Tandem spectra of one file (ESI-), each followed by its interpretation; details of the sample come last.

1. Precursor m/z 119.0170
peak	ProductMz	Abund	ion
1	59.014	100	C2H3O2- (loss of C2H4S)
C4H7O2S-; most likely C4H8O2S as [M-H]-. No structure assigned. Elutes at 14.3 min. Collision energy 35.
Ranked candidates for C4H8O2S [M-H]-: 3-(Methylthio)propionic acid, CSCCC(=O)O, p=16% | 2-sulfanylethyl acetate, CC(=O)OCCS, p=3% | other, p=81%

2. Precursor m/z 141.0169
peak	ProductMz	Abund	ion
1	59.014	100	C2H3O2- (loss of C2H3NaO2)
C4H6NaO4-; most likely C4H8O4 as [M+Na-2H]-. No structure assigned. This ion alone may not settle the call. Elutes at 14.3 min. Collision energy 35.

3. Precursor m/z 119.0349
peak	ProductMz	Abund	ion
1	59.013	100	C2H3O2- (loss of C2H4O2)
Ion formula C4H7O4-; adduct and structure open. The spectrum may be mixed. Elutes at 14.3 min. Collision energy 35.

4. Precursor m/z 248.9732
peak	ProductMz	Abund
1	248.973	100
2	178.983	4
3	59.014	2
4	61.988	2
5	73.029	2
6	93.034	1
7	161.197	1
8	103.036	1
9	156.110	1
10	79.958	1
Likely inorganic or metal-containing ion. This scan alone may not settle the call. Elutes at 14.4 min. Collision energy 35.

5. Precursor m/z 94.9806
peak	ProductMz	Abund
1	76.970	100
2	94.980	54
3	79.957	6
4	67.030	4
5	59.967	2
Likely inorganic or metal-containing ion. Elutes at 14.4 min. Collision energy 35.

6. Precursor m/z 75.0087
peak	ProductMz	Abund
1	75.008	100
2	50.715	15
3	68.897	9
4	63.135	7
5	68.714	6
Ion formula C2H3O3-; adduct and structure open. This scan alone may not settle the call. Elutes at 14.4 min. Collision energy 35.

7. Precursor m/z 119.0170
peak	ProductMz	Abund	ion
1	59.014	100	C2H3O2- (loss of C2H4S)
C4H7O2S-; most likely C4H8O2S as [M-H]-. No structure assigned. Elutes at 14.4 min. Collision energy 35.
Ranked candidates for C4H8O2S [M-H]-: 3-(Methylthio)propionic acid, CSCCC(=O)O, p=16% | 2-sulfanylethyl acetate, CC(=O)OCCS, p=3% | other, p=81%

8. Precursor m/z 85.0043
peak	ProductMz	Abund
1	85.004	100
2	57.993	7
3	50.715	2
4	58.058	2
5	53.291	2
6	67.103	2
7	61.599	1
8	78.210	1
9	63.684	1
Ion formula C2HN2O2-; adduct and structure open. This scan alone may not settle the call. Elutes at 14.4 min. Collision energy 35.

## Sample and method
Species: Homo sapiens
Instrument: Thermo Orbitrap Fusion Lumos Tribrid
Material: pre-infusion CD19 CAR-T cells
Method: HILIC negative mode
Clinical group: leukemia
Run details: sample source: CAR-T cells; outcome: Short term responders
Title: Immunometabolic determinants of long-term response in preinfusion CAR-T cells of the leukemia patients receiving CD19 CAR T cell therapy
